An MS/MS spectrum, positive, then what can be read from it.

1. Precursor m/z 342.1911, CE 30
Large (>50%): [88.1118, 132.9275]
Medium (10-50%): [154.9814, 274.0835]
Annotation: Ion formula probably C17H28NO6+. This ion alone may not settle the call. Much of the strong signal is not assigned to this ion. The spectrum may be mixed. Eluted at 26.8 min.

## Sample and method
Species: Caenorhabditis elegans
Mass spectrometer: Thermo Orbitrap ID-X Tribrid
Time: day 1 adult
Material: whole worms (day 1 adults)
Medium: NGM plates with OP50, 51 mM NaCl
Genotype: wild type
Method: positive mode lipidomics, C18
Sample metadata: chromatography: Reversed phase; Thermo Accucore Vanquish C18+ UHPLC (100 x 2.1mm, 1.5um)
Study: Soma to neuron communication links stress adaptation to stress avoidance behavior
